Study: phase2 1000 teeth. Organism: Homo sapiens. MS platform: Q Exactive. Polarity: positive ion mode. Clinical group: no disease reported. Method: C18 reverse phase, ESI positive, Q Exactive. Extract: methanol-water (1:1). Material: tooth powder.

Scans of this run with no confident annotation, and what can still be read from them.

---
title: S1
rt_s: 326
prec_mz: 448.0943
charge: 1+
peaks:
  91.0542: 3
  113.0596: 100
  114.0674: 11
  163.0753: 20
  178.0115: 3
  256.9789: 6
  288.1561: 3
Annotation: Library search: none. No formula scored well.

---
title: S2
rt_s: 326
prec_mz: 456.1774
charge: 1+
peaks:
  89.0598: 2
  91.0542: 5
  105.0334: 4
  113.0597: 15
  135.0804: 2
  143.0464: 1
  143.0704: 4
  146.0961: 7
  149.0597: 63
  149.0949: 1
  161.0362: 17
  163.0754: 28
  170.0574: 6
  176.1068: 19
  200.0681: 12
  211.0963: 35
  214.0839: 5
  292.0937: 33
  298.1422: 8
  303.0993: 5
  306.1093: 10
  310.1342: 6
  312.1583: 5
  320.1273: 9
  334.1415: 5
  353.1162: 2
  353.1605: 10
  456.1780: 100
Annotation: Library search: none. Candidate ion formulas, none certain: C21H31NO8P+ (score 0.17, explains 100%). Fragments with one fitting formula: 146.0961 C10H12N+, 91.0542 C7H7+.

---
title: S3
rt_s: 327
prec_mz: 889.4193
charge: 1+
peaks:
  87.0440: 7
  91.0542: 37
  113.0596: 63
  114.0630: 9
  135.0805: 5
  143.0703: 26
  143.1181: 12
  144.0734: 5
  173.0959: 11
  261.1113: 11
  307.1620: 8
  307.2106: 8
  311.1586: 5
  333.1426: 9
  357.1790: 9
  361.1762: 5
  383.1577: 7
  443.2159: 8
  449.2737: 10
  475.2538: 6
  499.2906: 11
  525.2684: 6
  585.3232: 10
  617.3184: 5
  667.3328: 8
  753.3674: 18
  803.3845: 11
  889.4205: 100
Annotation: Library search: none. No formula scored well. Fragments with one fitting formula: 143.1181 C7H15N2O+, 91.0542 C7H7+, 87.0440 C4H7O2+. Possible markers: 91.0542 (benzyl or tropylium).

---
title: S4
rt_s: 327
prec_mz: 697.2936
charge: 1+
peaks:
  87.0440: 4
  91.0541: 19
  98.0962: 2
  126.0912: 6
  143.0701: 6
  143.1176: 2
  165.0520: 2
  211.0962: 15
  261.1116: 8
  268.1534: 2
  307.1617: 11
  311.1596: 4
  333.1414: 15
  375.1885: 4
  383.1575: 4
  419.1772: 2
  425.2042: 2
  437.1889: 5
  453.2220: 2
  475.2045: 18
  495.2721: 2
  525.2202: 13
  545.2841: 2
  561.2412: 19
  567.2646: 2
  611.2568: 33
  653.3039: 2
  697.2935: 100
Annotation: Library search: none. No formula scored well. Fragments with one fitting formula: 98.0962 C6H12N+, 91.0541 C7H7+, 87.0440 C4H7O2+. Possible markers: 91.0541 (benzyl or tropylium).

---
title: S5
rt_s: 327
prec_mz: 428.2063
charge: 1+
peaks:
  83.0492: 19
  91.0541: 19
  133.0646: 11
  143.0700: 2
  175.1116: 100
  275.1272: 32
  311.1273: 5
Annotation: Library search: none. Candidate ion formulas, none certain: C24H30NO6+ (score 0.72, explains 100%). Under C24H30NO6+: fragments: 311.1273 C19H19O4+, 275.1272 C16H19O4+, 175.1116 C12H15O+, 133.0646 C9H9O+, 91.0541 C7H7+, 83.0492 C5H7O+.

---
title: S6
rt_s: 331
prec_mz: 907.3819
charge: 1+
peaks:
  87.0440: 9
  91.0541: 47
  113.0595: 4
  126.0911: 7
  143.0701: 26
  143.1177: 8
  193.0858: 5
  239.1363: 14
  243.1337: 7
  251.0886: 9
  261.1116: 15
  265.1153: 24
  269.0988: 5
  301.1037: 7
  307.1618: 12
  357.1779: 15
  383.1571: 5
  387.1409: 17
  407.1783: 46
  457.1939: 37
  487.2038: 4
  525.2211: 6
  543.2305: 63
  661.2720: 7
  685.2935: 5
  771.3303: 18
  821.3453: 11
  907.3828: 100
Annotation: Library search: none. No formula scored well. Fragments with one fitting formula: 91.0541 C7H7+, 87.0440 C4H7O2+. Possible markers: 91.0541 (benzyl or tropylium).

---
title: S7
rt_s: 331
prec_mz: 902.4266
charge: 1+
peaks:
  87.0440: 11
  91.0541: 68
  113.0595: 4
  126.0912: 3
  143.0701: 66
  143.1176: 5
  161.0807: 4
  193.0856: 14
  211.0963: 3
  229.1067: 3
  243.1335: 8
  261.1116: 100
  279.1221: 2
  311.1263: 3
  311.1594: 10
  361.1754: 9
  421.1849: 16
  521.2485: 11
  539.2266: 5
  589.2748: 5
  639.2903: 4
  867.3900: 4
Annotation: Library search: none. No formula scored well. Fragments with one fitting formula: 91.0541 C7H7+, 87.0440 C4H7O2+. Possible markers: 91.0541 (benzyl or tropylium).

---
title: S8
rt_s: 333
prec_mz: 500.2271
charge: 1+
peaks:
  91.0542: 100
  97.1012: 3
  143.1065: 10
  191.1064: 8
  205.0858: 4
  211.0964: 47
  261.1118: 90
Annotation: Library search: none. Candidate ion formulas, none certain: C27H34NO8+ (score 0.44, explains 100%). Fragments with one fitting formula: 91.0542 C7H7+. Possible markers: 91.0542 (benzyl or tropylium).

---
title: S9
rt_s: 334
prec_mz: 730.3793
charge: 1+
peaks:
  113.0596: 100  # C6H9O2+
  127.0752: 4
  133.0646: 5  # C9H9O+
  135.0802: 6  # C9H11O+
  143.0702: 61  # C7H11O3+
  171.0803: 9  # C12H11O+
  173.0959: 18  # C12H13O+
  185.0958: 3
  191.1064: 5  # C12H15O2+
  211.0960: 2
  241.1220: 8  # C16H17O2+
  259.1325: 14  # C16H19O3+
  277.1428: 9  # C16H21O4+
  391.1896: 2
  421.2001: 3
  477.2274: 3
  539.2632: 6  # C31H39O8+
Annotation: Ion formula probably C39H56NO12+. Confidence 0.58.
Candidates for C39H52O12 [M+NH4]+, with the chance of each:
- C=C(C)C(=O)OCCOCCCC(=O)OCCOc1ccc(C(C)(C)c2ccc(OCCOC(=O)CCCOCCOC(=O)C(=C)C)cc2)cc1, p=38%
- none of these, p=62%

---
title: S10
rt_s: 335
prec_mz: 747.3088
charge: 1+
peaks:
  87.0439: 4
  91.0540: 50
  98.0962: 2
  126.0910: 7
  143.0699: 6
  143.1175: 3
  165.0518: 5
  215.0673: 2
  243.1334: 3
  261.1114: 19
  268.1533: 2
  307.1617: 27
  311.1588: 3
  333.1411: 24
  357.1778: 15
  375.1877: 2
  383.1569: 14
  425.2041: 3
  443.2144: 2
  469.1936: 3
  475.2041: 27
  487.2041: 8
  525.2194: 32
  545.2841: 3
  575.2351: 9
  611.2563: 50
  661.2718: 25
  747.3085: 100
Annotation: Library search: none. No formula scored well. Fragments with one fitting formula: 91.0540 C7H7+, 87.0439 C4H7O2+. Possible markers: 91.0540 (benzyl or tropylium).

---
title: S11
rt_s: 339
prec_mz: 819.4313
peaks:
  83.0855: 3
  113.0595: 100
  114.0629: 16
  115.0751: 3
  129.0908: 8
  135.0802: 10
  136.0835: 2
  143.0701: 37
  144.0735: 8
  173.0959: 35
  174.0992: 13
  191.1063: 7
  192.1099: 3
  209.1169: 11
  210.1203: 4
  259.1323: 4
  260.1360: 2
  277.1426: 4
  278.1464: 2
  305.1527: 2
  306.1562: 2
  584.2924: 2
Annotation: Likely formula C43H60O14 ([M+NH4]+, ion C43H64NO14+). The selected precursor is its M+1 isotope peak. Confidence 0.79.

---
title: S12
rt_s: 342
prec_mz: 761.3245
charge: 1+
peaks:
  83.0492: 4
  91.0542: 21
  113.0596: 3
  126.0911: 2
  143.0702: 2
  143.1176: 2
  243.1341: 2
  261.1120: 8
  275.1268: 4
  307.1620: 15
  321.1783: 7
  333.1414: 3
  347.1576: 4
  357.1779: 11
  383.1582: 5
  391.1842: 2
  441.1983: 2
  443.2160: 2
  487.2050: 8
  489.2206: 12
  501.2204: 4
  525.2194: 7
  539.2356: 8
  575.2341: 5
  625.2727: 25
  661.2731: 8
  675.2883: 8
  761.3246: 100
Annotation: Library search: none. No formula scored well. Fragments with one fitting formula: 91.0542 C7H7+. Possible markers: 91.0542 (benzyl or tropylium).

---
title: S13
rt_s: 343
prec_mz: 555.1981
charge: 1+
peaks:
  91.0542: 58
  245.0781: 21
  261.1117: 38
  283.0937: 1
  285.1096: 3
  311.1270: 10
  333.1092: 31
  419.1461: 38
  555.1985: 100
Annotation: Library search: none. Candidate ion formulas, none certain: C31H32NaO8+ (score 0.26, explains 100%). Fragments with one fitting formula: 91.0542 C7H7+. Possible markers: 91.0542 (benzyl or tropylium).

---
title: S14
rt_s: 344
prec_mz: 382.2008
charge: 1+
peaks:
  91.0541: 14  # C7H7+
  113.0596: 100  # C6H9O2+
  160.1120: 22  # C11H14N+
  163.0752: 75  # C10H11O2+
  246.1485: 12  # C15H20NO2+
  296.1638: 6  # C19H22NO2+ (loss of C4H6O2)
  382.2010: 13  # C23H28NO4+ (precursor)
Annotation: Likely formula C23H27NO4 ([M+H]+, ion C23H28NO4+). Confidence 0.73.

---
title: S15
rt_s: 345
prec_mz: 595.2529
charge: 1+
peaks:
  121.0283: 24  # C7H5O2+
  123.0439: 7  # C7H7O2+
  139.0388: 19  # C7H7O3+
  147.0803: 4  # C10H11O+
  151.0388: 5  # C8H7O3+
  175.0752: 24  # C11H11O2+
  193.0857: 100  # C11H13O3+
  211.0963: 3
  247.1325: 5  # C15H19O3+
  265.1430: 19  # C15H21O4+
  385.1642: 14  # C22H25O6+
Annotation: Ion formula probably C33H39O10+. Confidence 0.51.

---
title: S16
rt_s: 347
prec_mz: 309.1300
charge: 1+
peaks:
  91.0543: 9  # C7H7+
  92.0574: 4
  119.0855: 2  # C9H11+
  120.0889: 1
  121.0284: 4  # C7H5O2+
  139.0392: 3  # C7H7O3+
  175.0750: 1  # C11H11O2+
  193.0859: 11  # C11H13O3+
  202.0854: 1
  203.0892: 1  # C7H16NaO5+
  207.1007: 1  # C12H15O3+
  251.0893: 1  # C11H16NaO5+ (loss of C3H6O)
  263.1257: 1  # C13H20NaO4+ (loss of CH2O2)
  279.1203: 3  # C13H20NaO5+ (loss of CH2O)
  280.1325: 2
  281.1362: 10  # C13H22NaO5+ (loss of CO)
  309.1303: 100  # C14H22NaO6+ (precursor)
Annotation: Ion formula probably C14H22NaO6+. A better scan would help confirm this. Confidence 0.70.

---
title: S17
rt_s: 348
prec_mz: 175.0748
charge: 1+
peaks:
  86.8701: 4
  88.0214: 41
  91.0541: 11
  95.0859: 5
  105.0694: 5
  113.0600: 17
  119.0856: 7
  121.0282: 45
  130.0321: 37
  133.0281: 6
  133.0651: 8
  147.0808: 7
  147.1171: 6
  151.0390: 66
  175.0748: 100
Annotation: Ion formula probably C11H11O2+.

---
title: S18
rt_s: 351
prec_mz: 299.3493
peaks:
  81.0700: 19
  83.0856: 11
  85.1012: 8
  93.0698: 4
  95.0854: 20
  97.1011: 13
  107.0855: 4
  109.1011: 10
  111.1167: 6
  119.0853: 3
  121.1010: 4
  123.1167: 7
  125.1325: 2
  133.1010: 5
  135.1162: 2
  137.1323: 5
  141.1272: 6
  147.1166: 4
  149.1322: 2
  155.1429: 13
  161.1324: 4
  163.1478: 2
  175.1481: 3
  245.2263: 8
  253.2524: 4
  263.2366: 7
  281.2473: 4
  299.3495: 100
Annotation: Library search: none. No formula scored well. Fragments with one fitting formula: 97.1011 C7H13+, 95.0854 C7H11+, 93.0698 C7H9+, 85.1012 C6H13+, 83.0856 C6H11+, 81.0700 C6H9+.

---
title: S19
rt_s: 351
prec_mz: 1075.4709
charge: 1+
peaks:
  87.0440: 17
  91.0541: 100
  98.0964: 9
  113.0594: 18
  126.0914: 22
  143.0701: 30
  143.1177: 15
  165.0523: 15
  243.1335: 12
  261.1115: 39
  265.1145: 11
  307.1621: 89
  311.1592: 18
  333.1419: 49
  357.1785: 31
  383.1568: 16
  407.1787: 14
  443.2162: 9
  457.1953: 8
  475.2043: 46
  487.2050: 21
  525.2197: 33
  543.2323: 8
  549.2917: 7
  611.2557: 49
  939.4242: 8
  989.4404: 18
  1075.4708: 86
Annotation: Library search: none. No formula scored well. Fragments with one fitting formula: 98.0964 C6H12N+, 91.0541 C7H7+, 87.0440 C4H7O2+. Possible markers: 91.0541 (benzyl or tropylium).
